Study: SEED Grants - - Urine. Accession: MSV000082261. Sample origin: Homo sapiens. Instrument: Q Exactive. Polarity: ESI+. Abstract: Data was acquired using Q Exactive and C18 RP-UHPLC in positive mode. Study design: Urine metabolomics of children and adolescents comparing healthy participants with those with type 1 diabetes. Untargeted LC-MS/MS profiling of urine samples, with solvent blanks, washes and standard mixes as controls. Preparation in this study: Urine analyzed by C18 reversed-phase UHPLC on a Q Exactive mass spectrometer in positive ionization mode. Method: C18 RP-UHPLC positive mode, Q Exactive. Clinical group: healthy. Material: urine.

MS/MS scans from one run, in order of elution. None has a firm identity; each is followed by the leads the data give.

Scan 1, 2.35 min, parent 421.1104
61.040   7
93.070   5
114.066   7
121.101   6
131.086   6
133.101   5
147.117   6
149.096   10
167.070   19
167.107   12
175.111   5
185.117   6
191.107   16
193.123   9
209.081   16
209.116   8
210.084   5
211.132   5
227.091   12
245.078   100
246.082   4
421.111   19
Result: C18H22NaO10+; most likely C18H22O10 as [M+Na]+. No structure assigned. Estimated probability 0.81.
Fragment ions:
- 421.111 precursor
- 245.078 C12H14NaO4+
- 227.091 C11H15O5+
- 211.132 C12H19O3+
- 209.116 C12H17O3+
- 209.081 C11H13O4+
- 193.123 C12H17O2+
- 191.107 C12H15O2+
- 185.117 C10H17O3+
- 175.111 C12H15O+
- 167.107 C10H15O2+
- 167.070 C9H11O3+
- 149.096 C10H13O+
- 147.117 C11H15+
- 133.101 C10H13+
- 131.086 C10H11+
- 121.101 C9H13+
- 93.070 C7H9+

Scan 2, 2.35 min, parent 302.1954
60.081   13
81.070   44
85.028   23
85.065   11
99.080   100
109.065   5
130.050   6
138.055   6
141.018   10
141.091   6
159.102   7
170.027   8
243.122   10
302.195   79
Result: C15H28NO5+; most likely C15H27NO5 as [M+H]+. No structure assigned. Likely class: Fatty Acyls. Estimated probability 0.85.
Fragment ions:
- 302.195 precursor
- 243.122 C12H19O5+ (C3H9N lost)
- 159.102 C8H15O3+
- 141.091 C8H13O2+
- 141.018 C6H5O4+
- 138.055 C7H8NO2+
- 130.050 C5H8NO3+
- 109.065 C7H9O+
- 99.080 C6H11O+
- 85.065 C5H9O+
- 85.028 C4H5O2+
- 81.070 C6H9+
- 60.081 C3H10N+

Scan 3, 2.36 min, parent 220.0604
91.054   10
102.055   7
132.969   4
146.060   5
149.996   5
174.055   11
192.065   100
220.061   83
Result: Tentatively 4-hydroxy-8-methoxyquinoline-2-carboxylic acid, COc1cccc2c(O)cc(C(=O)O)nc12 (C11H9NO4, [M+H]+). Likely class: Quinolines and derivatives. Estimated probability 0.54.
Candidates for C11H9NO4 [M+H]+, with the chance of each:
- 4-hydroxy-8-methoxyquinoline-2-carboxylic acid, COc1cccc2c(O)cc(C(=O)O)nc12 (0.54)
- other (0.46)
Fragment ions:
- 220.061 precursor
- 192.065 C10H10NO3+ (CO lost)
- 174.055 C10H8NO2+ (CH2O2 lost)
- 146.060 C9H8NO+ (C2H2O3 lost)
- 91.054 C7H7+

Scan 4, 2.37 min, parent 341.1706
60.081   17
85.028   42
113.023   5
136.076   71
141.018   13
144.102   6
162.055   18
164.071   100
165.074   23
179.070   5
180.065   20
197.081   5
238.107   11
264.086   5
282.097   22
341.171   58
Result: Best ion formula, uncertain: C16H25N2O6+. Estimated probability 0.66.
Fragment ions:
- 341.171 precursor
- 282.097 C13H16NO6+ (C3H9N lost)
- 264.086 C13H14NO5+ (C3H11NO lost)
- 238.107 C12H16NO4+
- 197.081 C10H13O4+
- 180.065 C9H10NO3+
- 179.070 C10H11O3+
- 164.071 C9H10NO2+
- 162.055 C9H8NO2+
- 144.102 C7H14NO2+
- 141.018 C6H5O4+
- 136.076 C8H10NO+
- 113.023 C5H5O3+
- 85.028 C4H5O2+
- 60.081 C3H10N+

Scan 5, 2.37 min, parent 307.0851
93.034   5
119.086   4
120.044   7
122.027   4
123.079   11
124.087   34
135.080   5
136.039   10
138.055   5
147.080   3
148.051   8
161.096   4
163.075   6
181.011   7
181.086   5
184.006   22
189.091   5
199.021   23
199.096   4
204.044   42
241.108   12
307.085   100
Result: Tentatively Cc1cc(C)nc(NS(=O)(=O)c2ccc(NC=O)cc2)n1 (C13H14N4O3S, [M+H]+). Likely class: Benzene and substituted derivatives. Estimated probability 0.69.
Candidates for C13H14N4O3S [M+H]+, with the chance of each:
- Cc1cc(C)nc(NS(=O)(=O)c2ccc(NC=O)cc2)n1 (0.69)
- other (0.31)
Fragment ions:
- 307.085 precursor
- 241.108 C13H13N4O+ (H2O2S lost)
- 204.044 C6H10N3O3S+
- 184.006 C7H6NO3S+
- 181.086 C10H13O3+
- 163.075 C10H11O2+
- 161.096 C11H13O+
- 148.051 C7H6N3O+
- 147.080 C10H11O+
- 138.055 C7H8NO2+
- 136.039 C7H6NO2+
- 135.080 C9H11O+
- 124.087 C6H10N3+
- 123.079 C6H9N3+•
- 122.027 C3H8NO2S+
- 120.044 C7H6NO+
- 119.086 C9H11+
- 93.034 C6H5O+

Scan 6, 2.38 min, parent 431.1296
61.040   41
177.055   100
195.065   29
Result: Formula candidates: C17H23N2O11+ (score 0.70, explains 100%). The first would be C17H22N2O11 as [M+H]+. Under C17H23N2O11+: fragments: 195.065 C10H11O4+, 177.055 C10H9O3+. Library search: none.

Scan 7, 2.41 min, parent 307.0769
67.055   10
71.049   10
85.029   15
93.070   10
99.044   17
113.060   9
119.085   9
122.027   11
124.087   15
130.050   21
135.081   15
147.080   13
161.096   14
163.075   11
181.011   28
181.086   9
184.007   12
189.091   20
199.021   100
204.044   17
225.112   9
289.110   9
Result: By mass alone: 135.081 C9H11O+, 130.050 C5H8NO3+, 119.085 C9H11+, 113.060 C6H9O2+, 99.044 C5H7O2+, 93.070 C7H9+, 85.029 C4H5O2+, 71.049 C4H7O+, 67.055 C5H7+. Formula: undetermined. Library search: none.

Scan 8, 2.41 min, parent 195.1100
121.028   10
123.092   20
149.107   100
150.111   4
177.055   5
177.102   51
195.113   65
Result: C10H15N2O2+; most likely C10H14N2O2 as [M+H]+. No structure assigned. Estimated probability 0.89.
Fragment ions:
- 195.113 precursor
- 177.102 C10H13N2O+ (H2O lost)
- 149.107 C9H13N2+ (CH2O2 lost)
- 123.092 C7H11N2+ (C3H4O2 lost)
- 121.028 C7H5O2+ (C3H10N2 lost)

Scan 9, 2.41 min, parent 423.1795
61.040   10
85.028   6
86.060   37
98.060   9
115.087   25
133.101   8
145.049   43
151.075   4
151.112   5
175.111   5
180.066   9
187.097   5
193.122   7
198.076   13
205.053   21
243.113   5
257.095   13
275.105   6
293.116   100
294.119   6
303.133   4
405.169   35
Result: Tentatively CC(C)(CO)C(O)C(=O)NCCC(=O)NCCSC(=O)CC(O)CCC(=O)O (C17H30N2O8S, [M+H]+). Estimated probability 0.66.
Candidates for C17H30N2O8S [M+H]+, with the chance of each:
- CC(C)(CO)C(O)C(=O)NCCC(=O)NCCSC(=O)CC(O)CCC(=O)O (0.66)
- other (0.34)
Fragment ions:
- 405.169 C17H29N2O7S+ (H2O lost)
- 303.133 C16H19N2O4+
- 293.116 C11H21N2O5S+
- 275.105 C11H19N2O4S+
- 257.095 C11H17N2O3S+
- 243.113 C14H15N2O2+
- 205.053 C8H13O4S+
- 198.076 C9H12NO4+
- 193.122 C12H17O2+
- 187.097 C9H15O4+
- 180.066 C9H10NO3+
- 175.111 C12H15O+
- 151.112 C10H15O+
- 151.075 C9H11O2+
- 145.049 C6H9O4+
- 133.101 C10H13+
- 115.087 C5H11N2O+
- 98.060 C5H8NO+
- 86.060 C4H8NO+
- 85.028 C4H5O2+

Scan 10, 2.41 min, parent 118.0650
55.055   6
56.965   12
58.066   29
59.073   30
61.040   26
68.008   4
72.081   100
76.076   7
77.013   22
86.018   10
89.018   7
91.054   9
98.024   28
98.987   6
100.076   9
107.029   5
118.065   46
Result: Best ion formula, uncertain: C8H8N+.

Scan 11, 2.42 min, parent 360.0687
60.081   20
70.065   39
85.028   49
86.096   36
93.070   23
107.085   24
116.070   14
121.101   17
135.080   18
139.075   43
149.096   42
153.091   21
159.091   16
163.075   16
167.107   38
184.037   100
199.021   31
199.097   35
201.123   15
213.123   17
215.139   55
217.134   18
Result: C15H15NNaO8+; most likely C15H15NO8 as [M+Na]+. No structure assigned. Estimated probability 0.84.
Fragment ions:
- 199.021 C6H8NaO6+
- 184.037 C9H7NNaO2+
- 163.075 C10H11O2+
- 153.091 C9H13O2+
- 149.096 C10H13O+
- 139.075 C8H11O2+
- 135.080 C9H11O+
- 121.101 C9H13+
- 116.070 C5H10NO2+
- 107.085 C8H11+
- 93.070 C7H9+
- 85.028 C4H5O2+
- 70.065 C4H8N+
- 60.081 C3H10N+

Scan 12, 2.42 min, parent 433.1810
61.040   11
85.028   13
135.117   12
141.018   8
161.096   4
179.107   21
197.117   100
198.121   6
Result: Formula candidates: C18H29N2O10+ (score 0.77, explains 89%). Under C18H29N2O10+: peaks explained: 197.117 C11H17O3+, 179.107 C11H15O2+, 161.096 C11H13O+, 141.018 C6H5O4+, 135.117 C10H15+, 85.028 C4H5O2+. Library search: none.

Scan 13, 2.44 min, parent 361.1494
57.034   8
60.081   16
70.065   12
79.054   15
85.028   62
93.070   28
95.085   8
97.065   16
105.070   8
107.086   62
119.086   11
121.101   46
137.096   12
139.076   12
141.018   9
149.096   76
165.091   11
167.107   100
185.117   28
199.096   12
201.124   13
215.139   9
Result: Precursor loses C6H10O5 to 199.096, C6H8O6 to 185.117. By mass alone: 149.096 C10H13O+, 141.018 C6H5O4+, 139.076 C8H11O2+, 137.096 C9H13O+, 121.101 C9H13+, 119.086 C9H11+, 107.086 C8H11+, 105.070 C8H9+, 97.065 C6H9O+, 95.085 C7H11+, 93.070 C7H9+, 85.028 C4H5O2+, 79.054 C6H7+, 70.065 C4H8N+, 60.081 C3H10N+, 57.034 C3H5O+. Formula: undetermined. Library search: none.

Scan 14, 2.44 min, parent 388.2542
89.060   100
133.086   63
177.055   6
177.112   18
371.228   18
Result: Likely Octaethylene glycol, OCCOCCOCCOCCOCCOCCOCCOCCO (C16H34O9, [M+NH4]+). Likely class: Organooxygen compounds. Estimated probability 0.90.
Candidates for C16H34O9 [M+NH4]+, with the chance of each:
- Octaethylene glycol, OCCOCCOCCOCCOCCOCCOCCOCCO (0.90)
- other (0.10)
Fragment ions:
- 371.228 C16H35O9+ (NH3 lost)
- 177.112 C8H17O4+ (*CCOCCOCCOCCO)
- 177.055 C10H9O3+
- 133.086 C6H13O3+ (*CCOCCOCCO)
- 89.060 C4H9O2+ (*CCOCCO)

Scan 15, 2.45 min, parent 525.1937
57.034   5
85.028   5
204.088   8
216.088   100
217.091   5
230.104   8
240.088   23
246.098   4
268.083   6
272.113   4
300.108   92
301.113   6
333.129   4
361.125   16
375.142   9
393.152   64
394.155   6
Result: Tentatively COC(=O)NC(C(=O)OC)C(O)Cc1c(C)nc2n(C)c3c(ncn3C3OC(CO)C(O)C3O)c(=O)n12 (C21H28N6O10, [M+H]+). Likely class: Purine nucleosides. Estimated probability 0.59.
Candidates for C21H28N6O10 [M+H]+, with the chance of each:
- COC(=O)NC(C(=O)OC)C(O)Cc1c(C)nc2n(C)c3c(ncn3C3OC(CO)C(O)C3O)c(=O)n12 (0.59)
- other (0.41)
Fragment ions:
- 393.152 C16H21N6O6+
- 333.129 C13H21N2O8+
- 246.098 C11H12N5O2+
- 240.088 C12H10N5O+
- 230.104 C11H12N5O+
- 216.088 C10H10N5O+
- 204.088 C9H10N5O+
- 85.028 C4H5O2+
- 57.034 C3H5O+

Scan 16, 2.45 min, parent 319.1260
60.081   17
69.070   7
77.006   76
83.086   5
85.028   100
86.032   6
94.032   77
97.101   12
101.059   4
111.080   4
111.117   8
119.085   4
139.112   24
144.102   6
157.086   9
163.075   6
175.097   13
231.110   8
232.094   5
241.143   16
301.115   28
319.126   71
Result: C14H20N2NaO5+; most likely C14H20N2O5 as [M+Na]+. No structure assigned. A better scan would help confirm this. Estimated probability 0.86.
Candidates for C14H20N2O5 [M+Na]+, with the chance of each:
- CC(=O)NC(CCCCn1c(C=O)ccc1CO)C(=O)O (in silico) (0.16)
- CC=CC1CC(C(=O)O)N2C(=O)CC(O)C(NC(C)=O)C12 (0.05)
- other (0.79)
Fragment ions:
- 319.126 precursor
- 301.115 C14H18N2NaO4+ (H2O lost)
- 232.094 C11H15NNaO3+ (C3H5NO2 lost)
- 231.110 C11H16N2NaO2+ (C3H4O3 lost)
- 175.097 C8H15O4+
- 163.075 C10H11O2+
- 157.086 C8H13O3+
- 144.102 C7H14NO2+
- 139.112 C9H15O+
- 119.085 C9H11+
- 111.117 C8H15+
- 111.080 C7H11O+
- 101.059 C5H9O2+
- 97.101 C7H13+
- 85.028 C4H5O2+
- 83.086 C6H11+
- 69.070 C5H9+
- 60.081 C3H10N+

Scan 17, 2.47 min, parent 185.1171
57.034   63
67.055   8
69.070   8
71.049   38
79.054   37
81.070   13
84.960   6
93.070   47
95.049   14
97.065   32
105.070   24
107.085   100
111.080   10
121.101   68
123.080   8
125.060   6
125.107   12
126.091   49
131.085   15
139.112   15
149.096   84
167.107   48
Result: C10H17O3+; most likely C10H16O3 as [M+H]+. No structure assigned. Estimated probability 0.78.
Fragment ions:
- 167.107 C10H15O2+ (H2O lost)
- 149.096 C10H13O+ (2 H2O lost)
- 139.112 C9H15O+ (CH2O2 lost)
- 131.085 C10H11+ (3 H2O lost)
- 125.060 C7H9O2+ (C3H8O lost)
- 123.080 C8H11O+ (C2H6O2 lost)
- 121.101 C9H13+ (CH2O2 + H2O lost)
- 111.080 C7H11O+ (C3H6O2 lost)
- 107.085 C8H11+ (C2H6O3 lost)
- 105.070 C8H9+ (C2H8O3 lost)
- 97.065 C6H9O+ (C4H8O2 lost)
- 95.049 C6H7O+ (C4H10O2 lost)
- 93.070 C7H9+ (C3H8O3 lost)
- 81.070 C6H9+
- 79.054 C6H7+
- 71.049 C4H7O+
- 69.070 C5H9+
- 67.055 C5H7+
- 57.034 C3H5O+

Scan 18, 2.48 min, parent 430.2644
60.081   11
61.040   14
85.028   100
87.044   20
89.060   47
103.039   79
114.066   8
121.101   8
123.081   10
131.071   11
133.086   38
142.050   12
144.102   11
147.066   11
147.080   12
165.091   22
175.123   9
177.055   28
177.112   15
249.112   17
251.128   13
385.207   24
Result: Tentatively CCOC(=O)COCCOCCOCCOCCOCCOCCOCCO (C18H36O10, [M+NH4]+). Likely class: Carboxylic acids and derivatives. A better scan would help confirm this. Estimated probability 0.62.
Candidates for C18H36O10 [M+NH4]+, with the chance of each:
- CCOC(=O)COCCOCCOCCOCCOCCOCCOCCO (0.62)
- COC(=O)CCOCCOCCOCCOCCOCCOCCOCCO (0.05)
- other (0.33)
Fragment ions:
- 385.207 C16H33O10+ (C2H7N lost)
- 177.112 C8H17O4+
- 177.055 C10H9O3+
- 165.091 C10H13O2+
- 147.080 C10H11O+
- 147.066 C6H11O4+
- 133.086 C6H13O3+
- 131.071 C6H11O3+
- 123.081 C8H11O+
- 121.101 C9H13+
- 103.039 C4H7O3+
- 89.060 C4H9O2+
- 87.044 C4H7O2+
- 85.028 C4H5O2+

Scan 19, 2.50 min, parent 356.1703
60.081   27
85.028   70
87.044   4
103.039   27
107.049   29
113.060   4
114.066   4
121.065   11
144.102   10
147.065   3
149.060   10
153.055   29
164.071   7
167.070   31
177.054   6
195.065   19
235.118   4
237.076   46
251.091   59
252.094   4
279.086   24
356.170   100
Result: Best ion formula, uncertain: C17H26NO7+. Estimated probability 0.81.
Fragment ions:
- 356.170 precursor
- 279.086 C14H15O6+ (C3H11NO lost)
- 251.091 C13H15O5+
- 237.076 C12H13O5+
- 235.118 C10H19O6+
- 195.065 C10H11O4+
- 177.054 C10H9O3+
- 167.070 C9H11O3+
- 164.071 C9H10NO2+
- 153.055 C8H9O3+
- 149.060 C9H9O2+
- 147.065 C6H11O4+
- 144.102 C7H14NO2+
- 121.065 C8H9O+
- 113.060 C6H9O2+
- 107.049 C7H7O+
- 103.039 C4H7O3+
- 87.044 C4H7O2+
- 85.028 C4H5O2+
- 60.081 C3H10N+

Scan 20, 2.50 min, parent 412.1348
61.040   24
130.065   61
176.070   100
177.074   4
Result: Formula candidates: C17H22N3O9+ (score 0.87, explains 100%). The first would be C17H21N3O9 as [M+H]+. Under C17H22N3O9+: peaks explained: 176.070 C10H10NO2+, 130.065 C9H8N+. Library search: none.

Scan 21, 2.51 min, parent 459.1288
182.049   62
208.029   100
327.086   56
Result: Likely CSc1nc(NC(=O)NC(C(=O)O)C(C)O)c2ncn(C3OC(CO)C(O)C3O)c2n1 (C16H22N6O8S, [M+H]+). Likely class: Purine nucleosides. Estimated probability 0.74.
Candidates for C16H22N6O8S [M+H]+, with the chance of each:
- CSc1nc(NC(=O)NC(C(=O)O)C(C)O)c2ncn(C3OC(CO)C(O)C3O)c2n1 (0.74)
- other (0.26)
Fragment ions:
- 327.086 C11H15N6O4S+ (*n1cnc2c(NC(=O)NC(C(=O)O)C(C)O)nc(SC)nc21)
- 208.029 C7H6N5OS+
- 182.049 C6H8N5S+

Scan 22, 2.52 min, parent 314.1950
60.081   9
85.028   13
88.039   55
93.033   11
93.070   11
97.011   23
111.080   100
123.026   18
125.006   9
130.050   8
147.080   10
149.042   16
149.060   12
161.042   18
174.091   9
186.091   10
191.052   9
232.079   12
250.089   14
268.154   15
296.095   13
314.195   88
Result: Precursor loses C2H6O to 268.154. By mass alone: 130.050 C5H8NO3+, 111.080 C7H11O+, 93.070 C7H9+, 93.033 C6H5O+, 88.039 C3H6NO2+, 85.028 C4H5O2+, 60.081 C3H10N+. Formula: undetermined. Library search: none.
